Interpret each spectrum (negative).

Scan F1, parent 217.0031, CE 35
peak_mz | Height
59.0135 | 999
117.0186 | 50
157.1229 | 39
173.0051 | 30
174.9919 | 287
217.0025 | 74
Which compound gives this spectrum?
Tentative formulas, best first: C4H11O6P2- 0.17. The spectrum may be mixed. Retention 5.4 min.

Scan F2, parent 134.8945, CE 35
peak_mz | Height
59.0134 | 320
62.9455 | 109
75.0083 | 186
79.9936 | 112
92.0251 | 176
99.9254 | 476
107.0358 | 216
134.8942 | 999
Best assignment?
No confident match or formula. Retention 5.4 min.

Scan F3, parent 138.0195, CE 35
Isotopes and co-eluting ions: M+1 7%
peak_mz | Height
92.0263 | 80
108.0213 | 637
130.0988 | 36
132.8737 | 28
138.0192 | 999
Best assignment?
Ion formula C6H4NO3-; adduct and structure open. Retention 5.4 min.

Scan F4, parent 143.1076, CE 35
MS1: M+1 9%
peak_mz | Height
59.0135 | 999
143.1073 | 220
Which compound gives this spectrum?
Likely formula C8H16O2 ([M-H]-, ion C8H15O2-). This scan alone may not settle the call. Retention 5.4 min.
Ranked candidates for C8H16O2 [M-H]-: Hexyl acetate, CCCCCCOC(C)=O: 22%; not listed: 78%
Fragment ions: 143.1073 = precursor; 59.0135 = C2H3O2- (C6H12 lost)

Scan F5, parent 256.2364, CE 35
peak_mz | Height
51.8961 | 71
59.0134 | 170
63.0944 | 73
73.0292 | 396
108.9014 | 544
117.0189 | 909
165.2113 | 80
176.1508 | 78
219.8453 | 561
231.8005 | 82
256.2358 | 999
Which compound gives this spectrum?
Tentative composition C16H31O2-. The selected precursor is its M+1 isotope peak. The spectrum may be mixed. Retention 5.4 min.

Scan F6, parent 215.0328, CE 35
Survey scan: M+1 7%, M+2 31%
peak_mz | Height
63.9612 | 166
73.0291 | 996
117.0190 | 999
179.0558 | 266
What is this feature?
Tentative composition C6H12ClO6-. Retention 5.4 min.
Ranked candidates for C6H12O6 [M+Cl]-: myo-Inositol, OC1C(O)C(O)C(O)C(O)C1O: 26%; not listed: 74%
Fragment ions: 179.0558 = C6H11O6- (HCl lost); 117.0190 = C4H5O4- (C2H7ClO2 lost); 73.0291 = C3H5O2- (C3H7ClO4 lost)

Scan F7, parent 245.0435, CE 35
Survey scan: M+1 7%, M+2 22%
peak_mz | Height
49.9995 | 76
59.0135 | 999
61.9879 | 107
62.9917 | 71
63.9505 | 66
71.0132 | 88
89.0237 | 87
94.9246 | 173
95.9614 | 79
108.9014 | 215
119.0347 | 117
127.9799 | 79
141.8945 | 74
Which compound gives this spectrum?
Ion formula C6H14O8P-; adduct and structure open. This scan alone may not settle the call. Retention 5.4 min.
Fragment ions: 119.0347 = C4H7O4- (C2H7O4P lost); 89.0237 = C3H5O3- (C3H9O5P lost); 71.0132 = C3H3O2- (C3H11O6P lost); 59.0135 = C2H3O2- (C4H11O6P lost)

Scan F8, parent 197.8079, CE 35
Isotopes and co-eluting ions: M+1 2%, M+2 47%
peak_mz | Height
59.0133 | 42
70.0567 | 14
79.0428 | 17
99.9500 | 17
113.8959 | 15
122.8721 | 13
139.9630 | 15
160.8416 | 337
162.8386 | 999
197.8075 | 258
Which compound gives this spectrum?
Likely inorganic or metal-containing ion. Retention 5.4 min.

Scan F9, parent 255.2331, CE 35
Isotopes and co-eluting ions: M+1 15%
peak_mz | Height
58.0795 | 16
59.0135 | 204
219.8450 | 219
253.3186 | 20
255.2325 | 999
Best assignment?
Tentative composition C16H31O2-. Retention 5.4 min.

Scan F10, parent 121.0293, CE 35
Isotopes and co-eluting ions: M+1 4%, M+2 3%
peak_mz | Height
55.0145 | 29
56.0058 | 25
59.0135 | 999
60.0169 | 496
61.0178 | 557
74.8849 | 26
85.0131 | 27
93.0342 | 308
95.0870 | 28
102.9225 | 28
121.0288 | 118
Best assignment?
Likely formula C7H6O2 ([M-H]-, ion C7H5O2-). Retention 5.4 min.

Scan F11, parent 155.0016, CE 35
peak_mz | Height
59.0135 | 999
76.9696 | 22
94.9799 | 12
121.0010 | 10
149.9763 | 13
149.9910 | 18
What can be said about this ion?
Tentative composition C3H7O5S-. This spectrum alone may not be enough to confirm it. Retention 5.4 min.
Ranked candidates for C3H8O5S [M-H]-: LLQ, O=S(=O)(O)CC(O)CO: 45%; 2,2-dihydroxypropane-1-sulfonic acid, CC(O)(O)CS(=O)(=O)O: 3%; not listed: 52%
Fragment ions: 59.0135 = C2H3O2- (CH4O3S lost)

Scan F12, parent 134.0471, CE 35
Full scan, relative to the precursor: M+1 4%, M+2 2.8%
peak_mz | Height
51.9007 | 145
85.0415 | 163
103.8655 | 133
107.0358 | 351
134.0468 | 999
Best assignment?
Ion formula C5H4N5-; adduct and structure open. This scan alone may not settle the call. Retention 5.4 min.

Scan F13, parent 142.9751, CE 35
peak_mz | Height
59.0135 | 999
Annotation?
Tentative composition C2H4ClO5-. This ion alone may not settle the call. The spectrum may be mixed. Retention 5.4 min.

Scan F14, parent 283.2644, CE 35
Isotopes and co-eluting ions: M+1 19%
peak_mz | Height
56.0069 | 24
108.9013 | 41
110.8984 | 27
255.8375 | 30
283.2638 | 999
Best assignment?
Tentative composition C18H35O2-. Retention 5.4 min.

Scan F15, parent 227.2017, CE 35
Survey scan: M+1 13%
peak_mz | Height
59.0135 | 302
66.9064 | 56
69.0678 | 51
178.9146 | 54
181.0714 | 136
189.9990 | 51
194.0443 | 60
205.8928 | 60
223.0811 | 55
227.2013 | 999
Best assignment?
Ion formula C14H27O2-; adduct and structure open. Retention 5.4 min.

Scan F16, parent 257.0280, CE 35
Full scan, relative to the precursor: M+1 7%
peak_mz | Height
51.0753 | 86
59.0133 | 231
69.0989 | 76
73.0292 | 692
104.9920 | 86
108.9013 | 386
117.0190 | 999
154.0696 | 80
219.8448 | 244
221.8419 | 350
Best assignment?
Unknown. Retention 5.4 min.

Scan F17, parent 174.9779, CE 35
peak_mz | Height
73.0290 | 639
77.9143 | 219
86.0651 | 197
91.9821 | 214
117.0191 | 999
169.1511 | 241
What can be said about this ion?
No confident match or formula. Retention 5.4 min.

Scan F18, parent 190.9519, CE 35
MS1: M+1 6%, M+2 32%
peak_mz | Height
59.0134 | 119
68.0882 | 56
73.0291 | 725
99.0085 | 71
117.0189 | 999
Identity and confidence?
No confident match or formula. Retention 5.4 min.

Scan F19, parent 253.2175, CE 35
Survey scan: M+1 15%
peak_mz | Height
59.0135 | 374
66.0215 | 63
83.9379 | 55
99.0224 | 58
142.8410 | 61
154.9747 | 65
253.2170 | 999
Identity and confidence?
Tentative composition C16H29O2-. Retention 5.4 min.
Ranked candidates for C16H30O2 [M-H]-: 11Z-Tetradecenyl acetate, CCC=CCCCCCCCCCCOC(C)=O: 15%; not listed: 85%
Fragment ions: 253.2170 = precursor; 59.0135 = C2H3O2- (C14H26 lost)

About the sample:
Organism or sample type: Vibrio cholerae
Instrument: Thermo Fusion Orbitrap
Sample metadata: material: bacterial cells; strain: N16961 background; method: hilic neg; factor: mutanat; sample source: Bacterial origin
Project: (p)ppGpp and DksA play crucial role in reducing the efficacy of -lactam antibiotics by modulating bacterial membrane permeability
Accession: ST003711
